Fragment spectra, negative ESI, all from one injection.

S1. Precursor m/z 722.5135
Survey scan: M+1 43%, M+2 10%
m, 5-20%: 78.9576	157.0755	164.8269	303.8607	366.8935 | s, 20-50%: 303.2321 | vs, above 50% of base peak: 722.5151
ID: Best ion formula, uncertain: C41H73NO7P-. RT 821 s.

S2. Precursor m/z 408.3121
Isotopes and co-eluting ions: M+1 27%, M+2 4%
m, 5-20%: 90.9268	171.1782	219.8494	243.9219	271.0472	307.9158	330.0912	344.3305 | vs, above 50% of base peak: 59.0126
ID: Best ion formula, uncertain: C24H42NO4-. This scan alone may not settle the call. RT 122 s.

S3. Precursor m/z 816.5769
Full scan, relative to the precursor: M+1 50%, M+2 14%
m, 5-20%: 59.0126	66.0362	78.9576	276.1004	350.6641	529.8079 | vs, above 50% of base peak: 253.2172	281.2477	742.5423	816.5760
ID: Ion formula C44H83NO10P-; adduct and structure open. This scan alone may not settle the call. RT 737 s.

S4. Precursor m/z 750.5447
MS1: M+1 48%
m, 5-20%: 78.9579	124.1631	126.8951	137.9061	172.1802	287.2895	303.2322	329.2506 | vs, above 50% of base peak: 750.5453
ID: Best ion formula, uncertain: C43H77NO7P-. RT 831 s.

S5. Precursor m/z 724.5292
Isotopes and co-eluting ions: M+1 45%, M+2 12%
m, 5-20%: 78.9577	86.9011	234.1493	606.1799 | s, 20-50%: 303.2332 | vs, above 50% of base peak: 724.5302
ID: Best ion formula, uncertain: C41H75NO7P-. RT 831 s.

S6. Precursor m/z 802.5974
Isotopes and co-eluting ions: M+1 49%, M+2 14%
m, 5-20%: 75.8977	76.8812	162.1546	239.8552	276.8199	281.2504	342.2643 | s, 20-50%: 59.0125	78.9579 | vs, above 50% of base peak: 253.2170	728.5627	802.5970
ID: Likely formula C42H82NO7P ([M+CH3COO]-, ion C44H85NO9P-). RT 816 s.

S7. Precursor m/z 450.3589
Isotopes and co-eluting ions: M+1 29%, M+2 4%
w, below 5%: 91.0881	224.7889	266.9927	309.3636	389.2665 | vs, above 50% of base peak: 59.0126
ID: Best ion formula, uncertain: C27H48NO4-. RT 156 s.

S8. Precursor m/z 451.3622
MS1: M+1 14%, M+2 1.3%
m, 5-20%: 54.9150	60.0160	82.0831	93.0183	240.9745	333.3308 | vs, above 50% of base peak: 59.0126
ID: Best ion formula, uncertain: C27H48NO4-. What was isolated is the M+1 isotope of that ion. RT 156 s.

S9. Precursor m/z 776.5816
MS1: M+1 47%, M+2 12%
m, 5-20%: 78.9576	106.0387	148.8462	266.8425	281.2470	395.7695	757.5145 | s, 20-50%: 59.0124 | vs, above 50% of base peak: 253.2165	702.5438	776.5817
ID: Best ion formula, uncertain: C42H83NO9P-. This scan alone may not settle the call. RT 810 s.

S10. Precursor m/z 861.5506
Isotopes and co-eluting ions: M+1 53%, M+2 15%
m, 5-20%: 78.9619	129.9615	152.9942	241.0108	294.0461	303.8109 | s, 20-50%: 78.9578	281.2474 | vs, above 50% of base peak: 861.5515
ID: Best ion formula, uncertain: C45H82O13P-. The call may need more than this one scan. RT 656 s.

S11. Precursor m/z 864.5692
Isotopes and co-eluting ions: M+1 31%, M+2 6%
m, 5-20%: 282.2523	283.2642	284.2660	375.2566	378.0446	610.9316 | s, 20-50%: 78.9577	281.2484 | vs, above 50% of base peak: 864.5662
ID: Ion formula C45H84O13P-; adduct and structure open. What was isolated is the M+1 isotope of that ion. RT 803 s.

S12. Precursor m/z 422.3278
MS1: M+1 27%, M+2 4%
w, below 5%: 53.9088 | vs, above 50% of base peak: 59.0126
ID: Best ion formula, uncertain: C25H44NO4-. RT 121 s.

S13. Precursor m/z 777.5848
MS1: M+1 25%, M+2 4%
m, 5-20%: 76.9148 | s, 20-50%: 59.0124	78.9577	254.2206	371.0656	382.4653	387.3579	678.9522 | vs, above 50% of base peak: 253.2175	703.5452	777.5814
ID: Best ion formula, uncertain: C42H83NO9P-. What was isolated is the M+1 isotope of that ion. RT 811 s.

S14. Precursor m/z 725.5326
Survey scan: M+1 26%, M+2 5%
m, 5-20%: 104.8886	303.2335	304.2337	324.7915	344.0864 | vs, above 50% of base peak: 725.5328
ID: Best ion formula, uncertain: C41H75NO7P-. What was isolated is the M+1 isotope of that ion. RT 831 s.

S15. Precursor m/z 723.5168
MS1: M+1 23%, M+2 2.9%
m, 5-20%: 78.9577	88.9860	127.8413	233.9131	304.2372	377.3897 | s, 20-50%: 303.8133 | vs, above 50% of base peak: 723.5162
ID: Best ion formula, uncertain: C41H73NO7P-. What was isolated is the M+1 isotope of that ion. RT 822 s.

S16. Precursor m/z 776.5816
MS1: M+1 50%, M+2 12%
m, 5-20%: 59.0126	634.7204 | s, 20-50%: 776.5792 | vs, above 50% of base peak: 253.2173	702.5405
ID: Best ion formula, uncertain: C42H83NO9P-. This scan alone may not settle the call. RT 822 s.

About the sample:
Organism or sample type: Mus musculus
Mass spectrometer: Thermo Q Exactive HF hybrid Orbitrap
Study design: Murine pancreatic cancer cells were treated with the glutamine antagonist DON or vehicle and analysed by lipidomics. The study asks how broad glutamine antagonism changes membrane lipid levels in PDAC cells.
Material: Cultured cells
Treatment: vehicle
Run details: chromatography: HILIC; WatersTM CSH-C18 (2.1 x100 mm, 1.7 μm); vehicle: Vehicle
Dataset: Targeting Pancreatic Cancer Metabolic Dependencies through Glutamine Antagonism (Lipidomics mus musculus)
